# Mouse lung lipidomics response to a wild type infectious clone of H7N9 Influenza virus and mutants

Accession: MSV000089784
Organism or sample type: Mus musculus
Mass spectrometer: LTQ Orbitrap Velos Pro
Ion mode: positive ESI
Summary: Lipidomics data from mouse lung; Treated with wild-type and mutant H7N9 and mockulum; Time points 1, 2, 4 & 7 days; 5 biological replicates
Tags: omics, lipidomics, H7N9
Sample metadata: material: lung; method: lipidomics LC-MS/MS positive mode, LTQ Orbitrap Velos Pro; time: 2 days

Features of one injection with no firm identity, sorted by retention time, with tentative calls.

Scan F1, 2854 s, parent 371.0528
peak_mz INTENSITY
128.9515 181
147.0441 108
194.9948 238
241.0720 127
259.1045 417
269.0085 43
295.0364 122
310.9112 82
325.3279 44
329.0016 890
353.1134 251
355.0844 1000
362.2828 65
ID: Likely metal adduct ion. This scan alone may not settle the call.

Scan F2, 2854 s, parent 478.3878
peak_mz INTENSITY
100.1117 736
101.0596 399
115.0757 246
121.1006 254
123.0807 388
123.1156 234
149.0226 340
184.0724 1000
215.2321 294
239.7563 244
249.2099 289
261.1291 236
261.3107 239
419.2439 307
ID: Small ions: 123.1156 C9H15+, 123.0807 C8H11O+, 121.1006 C9H13+, 115.0757 C6H11O2+, 101.0596 C5H9O2+, 100.1117 C6H14N+.

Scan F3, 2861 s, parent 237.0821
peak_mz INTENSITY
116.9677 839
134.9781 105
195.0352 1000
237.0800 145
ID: Probably not a sample metabolite as such: calcium adduct ion, CaC8H21O3S+.

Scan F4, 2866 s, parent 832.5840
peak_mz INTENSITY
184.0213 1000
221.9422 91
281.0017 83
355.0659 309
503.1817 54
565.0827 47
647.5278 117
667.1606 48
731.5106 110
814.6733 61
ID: Best ion formula, uncertain: C48H83NO8P+. This scan alone may not settle the call.

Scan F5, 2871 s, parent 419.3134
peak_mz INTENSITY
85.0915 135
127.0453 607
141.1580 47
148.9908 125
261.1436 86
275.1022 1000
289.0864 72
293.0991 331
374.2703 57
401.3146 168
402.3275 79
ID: The ion is C26H43O4+. This scan alone may not settle the call. Much of the strong signal is not assigned to this ion.

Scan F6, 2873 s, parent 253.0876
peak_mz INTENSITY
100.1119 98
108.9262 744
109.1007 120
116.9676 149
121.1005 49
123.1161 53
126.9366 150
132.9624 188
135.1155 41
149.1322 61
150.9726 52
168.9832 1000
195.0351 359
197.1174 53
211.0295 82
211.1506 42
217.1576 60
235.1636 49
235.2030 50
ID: Small ions: 149.1322 C11H17+, 123.1161 C9H15+, 109.1007 C8H13+.

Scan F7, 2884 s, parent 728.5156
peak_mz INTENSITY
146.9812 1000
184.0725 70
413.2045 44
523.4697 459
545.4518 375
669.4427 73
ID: C38H76NNaO8P+; most likely C38H76NO8P as [M+Na]+. No structure assigned. Likely class: Glycerophospholipids.
Annotated peaks: 669.4427 C35H67NaO8P+ (loss of C3H9N); 413.2045 C19H35NaO6P+; 146.9812 C2H5NaO4P+

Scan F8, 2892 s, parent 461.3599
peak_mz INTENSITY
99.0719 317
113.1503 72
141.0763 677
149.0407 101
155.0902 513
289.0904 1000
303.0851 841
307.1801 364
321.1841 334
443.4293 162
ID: Best ion formula, uncertain: C29H49O4+. This scan alone may not settle the call. Much of the strong signal is not assigned to this ion.

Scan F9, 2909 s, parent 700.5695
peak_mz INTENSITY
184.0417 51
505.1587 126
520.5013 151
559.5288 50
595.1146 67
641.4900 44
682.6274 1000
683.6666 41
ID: Best ion formula, uncertain: C40H78NO8+. Much of the strong signal is not assigned to this ion.

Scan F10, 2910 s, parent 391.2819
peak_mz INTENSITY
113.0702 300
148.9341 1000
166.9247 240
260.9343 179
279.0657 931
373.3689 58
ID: Best ion formula, uncertain: C24H39O4+. This scan alone may not settle the call. Much of the strong signal is not assigned to this ion.

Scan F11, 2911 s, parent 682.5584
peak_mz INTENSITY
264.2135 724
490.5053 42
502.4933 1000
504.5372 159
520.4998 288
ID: Likely the lipid HexCer 34:1;O2 (C40H77NO8, [M+H-H2O]+). This scan alone may not settle the call.
Annotated peaks: 520.4998 C38H64+•; 502.4933 C34H64NO+

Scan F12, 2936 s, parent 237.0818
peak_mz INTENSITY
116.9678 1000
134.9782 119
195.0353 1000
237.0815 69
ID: Probably not a sample metabolite as such: calcium adduct ion, CaC8H21O3S+.

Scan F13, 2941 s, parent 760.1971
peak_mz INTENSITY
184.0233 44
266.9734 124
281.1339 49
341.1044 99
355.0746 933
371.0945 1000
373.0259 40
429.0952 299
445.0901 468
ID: Likely siloxane background ion. This scan alone may not settle the call.

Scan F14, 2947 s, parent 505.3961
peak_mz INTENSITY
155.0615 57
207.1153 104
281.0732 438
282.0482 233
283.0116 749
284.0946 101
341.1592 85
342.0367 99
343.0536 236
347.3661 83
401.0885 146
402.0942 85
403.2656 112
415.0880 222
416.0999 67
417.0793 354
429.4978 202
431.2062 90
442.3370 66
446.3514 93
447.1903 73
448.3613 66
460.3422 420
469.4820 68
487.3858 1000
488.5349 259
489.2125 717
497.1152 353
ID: Best ion formula, uncertain: C30H53N2O4+. Much of the strong signal is not assigned to this ion.

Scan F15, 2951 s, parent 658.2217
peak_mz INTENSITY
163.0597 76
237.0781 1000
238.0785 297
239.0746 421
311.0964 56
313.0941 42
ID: Candidate ion formulas, none certain: C29H41NO14P+ (score 0.11, explains 100%).

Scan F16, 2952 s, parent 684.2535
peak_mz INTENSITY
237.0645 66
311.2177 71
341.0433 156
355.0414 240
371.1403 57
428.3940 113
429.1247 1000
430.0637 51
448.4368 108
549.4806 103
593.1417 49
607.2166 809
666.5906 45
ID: Likely siloxane background ion. This scan alone may not settle the call.

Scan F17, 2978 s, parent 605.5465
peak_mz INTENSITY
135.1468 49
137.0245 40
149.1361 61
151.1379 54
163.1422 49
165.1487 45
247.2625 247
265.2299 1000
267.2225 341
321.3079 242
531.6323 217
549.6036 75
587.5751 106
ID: Best ion formula, uncertain: C39H73O4+. Much of the strong signal is not assigned to this ion.

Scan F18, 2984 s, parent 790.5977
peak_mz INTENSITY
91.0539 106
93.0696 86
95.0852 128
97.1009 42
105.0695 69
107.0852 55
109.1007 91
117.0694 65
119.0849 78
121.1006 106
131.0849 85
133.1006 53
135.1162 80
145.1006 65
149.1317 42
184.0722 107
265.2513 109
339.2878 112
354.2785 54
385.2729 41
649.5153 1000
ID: Small ions: 145.1006 C11H13+, 135.1162 C10H15+, 133.1006 C10H13+, 131.0849 C10H11+, 121.1006 C9H13+, 119.0849 C9H11+, 117.0694 C9H9+, 109.1007 C8H13+, 107.0852 C8H11+, 105.0695 C8H9+, 95.0852 C7H11+, 93.0696 C7H9+, 91.0539 C7H7+.

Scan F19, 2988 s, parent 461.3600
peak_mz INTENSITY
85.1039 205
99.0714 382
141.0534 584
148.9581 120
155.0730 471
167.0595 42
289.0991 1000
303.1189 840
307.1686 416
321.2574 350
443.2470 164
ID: Best ion formula, uncertain: C29H49O4+. This scan alone may not settle the call. Much of the strong signal is not assigned to this ion.
